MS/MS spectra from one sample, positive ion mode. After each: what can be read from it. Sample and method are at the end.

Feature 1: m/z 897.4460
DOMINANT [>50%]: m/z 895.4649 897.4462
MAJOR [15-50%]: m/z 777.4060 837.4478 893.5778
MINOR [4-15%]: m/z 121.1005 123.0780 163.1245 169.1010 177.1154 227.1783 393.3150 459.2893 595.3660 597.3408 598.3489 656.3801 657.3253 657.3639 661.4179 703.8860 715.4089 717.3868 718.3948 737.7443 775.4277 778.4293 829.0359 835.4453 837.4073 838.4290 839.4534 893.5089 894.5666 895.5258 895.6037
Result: Tentative composition C43H70NaO18+. This scan alone may not settle the call. Eluted at 6.5 min.

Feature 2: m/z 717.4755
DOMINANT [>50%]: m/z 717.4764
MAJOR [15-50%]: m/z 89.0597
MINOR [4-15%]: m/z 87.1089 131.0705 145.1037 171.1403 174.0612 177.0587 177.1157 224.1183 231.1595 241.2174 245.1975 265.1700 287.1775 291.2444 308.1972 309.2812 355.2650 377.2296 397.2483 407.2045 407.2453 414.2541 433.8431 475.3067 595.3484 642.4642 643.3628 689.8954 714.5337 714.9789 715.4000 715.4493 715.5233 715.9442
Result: Tentative composition C38H69O12+. This scan alone may not settle the call. Eluted at 6.5 min.

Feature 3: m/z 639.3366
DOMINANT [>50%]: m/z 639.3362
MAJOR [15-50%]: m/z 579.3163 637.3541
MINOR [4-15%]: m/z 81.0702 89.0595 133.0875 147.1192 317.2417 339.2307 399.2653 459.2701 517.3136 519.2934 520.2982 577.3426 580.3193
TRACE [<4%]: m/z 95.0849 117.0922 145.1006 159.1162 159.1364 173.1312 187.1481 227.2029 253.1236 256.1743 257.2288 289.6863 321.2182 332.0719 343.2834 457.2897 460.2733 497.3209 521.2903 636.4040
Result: Tentative composition C31H52NaO12+. This scan alone may not settle the call. Estimated probability 0.79. Eluted at 6.5 min.
Annotated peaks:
m/z 81.0702 C6H9+
m/z 89.0595 C4H9O2+
m/z 95.0849 C7H11+
m/z 145.1006 C11H13+
m/z 159.1162 C12H15+
m/z 173.1312 C13H17+
m/z 187.1481 C14H19+
m/z 321.2182 C21H30NaO+
m/z 343.2834 C20H39O4+
m/z 457.2897 C26H42NaO5+
m/z 459.2701 C25H40NaO6+
m/z 497.3209 C29H46NaO5+
m/z 521.2903 C23H46NaO11+
m/z 639.3362 C31H52NaO12+ (precursor)

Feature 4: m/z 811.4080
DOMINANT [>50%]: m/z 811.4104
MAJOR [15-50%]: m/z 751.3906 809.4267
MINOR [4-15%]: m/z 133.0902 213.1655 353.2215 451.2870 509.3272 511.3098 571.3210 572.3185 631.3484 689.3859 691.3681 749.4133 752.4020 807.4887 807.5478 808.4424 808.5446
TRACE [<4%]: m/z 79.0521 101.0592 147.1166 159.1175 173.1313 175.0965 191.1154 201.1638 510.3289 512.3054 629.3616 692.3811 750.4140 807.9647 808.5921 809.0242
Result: Tentative composition C39H64NaO16+. This scan alone may not settle the call. Estimated probability 0.77. Eluted at 6.5 min.
Annotated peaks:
m/z 101.0592 C5H9O2+
m/z 147.1166 C11H15+
m/z 159.1175 C12H15+
m/z 173.1313 C13H17+
m/z 175.0965 C8H15O4+
m/z 201.1638 C15H21+
m/z 451.2870 C22H43O9+
m/z 510.3289 C30H47NaO5+•
m/z 511.3098 C24H47O11+
m/z 571.3210 C31H48NaO8+
m/z 629.3616 C34H54NaO9+
m/z 631.3484 C28H55O15+
m/z 750.4140 C38H63NaO13+•
m/z 811.4104 C39H64NaO16+ (precursor)

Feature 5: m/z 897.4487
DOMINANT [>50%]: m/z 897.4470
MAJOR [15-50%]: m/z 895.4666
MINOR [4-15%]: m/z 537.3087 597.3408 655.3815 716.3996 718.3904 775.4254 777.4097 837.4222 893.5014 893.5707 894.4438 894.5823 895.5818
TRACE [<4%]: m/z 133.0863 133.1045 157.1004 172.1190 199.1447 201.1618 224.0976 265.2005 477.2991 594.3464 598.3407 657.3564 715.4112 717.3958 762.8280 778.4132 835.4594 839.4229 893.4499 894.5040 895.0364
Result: Tentative composition C43H70NaO18+. This scan alone may not settle the call. Eluted at 6.5 min.

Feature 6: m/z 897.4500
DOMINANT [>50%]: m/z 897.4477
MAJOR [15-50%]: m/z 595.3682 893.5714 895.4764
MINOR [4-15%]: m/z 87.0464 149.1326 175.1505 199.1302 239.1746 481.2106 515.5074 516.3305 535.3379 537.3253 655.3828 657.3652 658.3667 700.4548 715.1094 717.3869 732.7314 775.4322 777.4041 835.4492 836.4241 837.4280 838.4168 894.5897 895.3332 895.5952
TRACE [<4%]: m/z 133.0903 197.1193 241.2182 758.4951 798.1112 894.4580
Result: Tentative composition C43H70NaO18+. This scan alone may not settle the call. Eluted at 6.5 min.

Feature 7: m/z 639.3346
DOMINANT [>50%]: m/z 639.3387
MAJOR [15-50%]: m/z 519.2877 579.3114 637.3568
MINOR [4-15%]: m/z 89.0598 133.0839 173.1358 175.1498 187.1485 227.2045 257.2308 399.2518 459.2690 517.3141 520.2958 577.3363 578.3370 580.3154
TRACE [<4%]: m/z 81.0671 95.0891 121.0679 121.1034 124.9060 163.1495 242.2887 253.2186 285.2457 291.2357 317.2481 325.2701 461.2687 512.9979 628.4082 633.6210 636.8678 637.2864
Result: Mass differences fit C2H4O2 to 579.3114, C6H12O6 to 459.2690. Low-mass fragments fit 89.0598 C4H9O2+. Commonly read as 89.0598 (polyethylene glycol unit), though other structures fit. No formula scored well. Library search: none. Eluted at 6.5 min.

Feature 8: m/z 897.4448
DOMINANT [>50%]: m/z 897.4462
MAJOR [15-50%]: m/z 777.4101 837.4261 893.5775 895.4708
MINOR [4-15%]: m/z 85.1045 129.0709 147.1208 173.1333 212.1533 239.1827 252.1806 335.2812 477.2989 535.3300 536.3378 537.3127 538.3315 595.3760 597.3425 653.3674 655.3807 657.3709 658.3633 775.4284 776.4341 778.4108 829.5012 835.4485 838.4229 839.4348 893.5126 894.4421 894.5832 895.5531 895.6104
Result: Tentative composition C43H70NaO18+. This scan alone may not settle the call. Eluted at 6.5 min.

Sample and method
Organism: Homo sapiens
MS platform: maXis
Study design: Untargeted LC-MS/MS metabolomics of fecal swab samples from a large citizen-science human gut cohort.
Material: feces
Extract: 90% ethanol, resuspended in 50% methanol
Clinical group: unhealthy (not otherwise specified)
Title: AmericanGut3K dataset
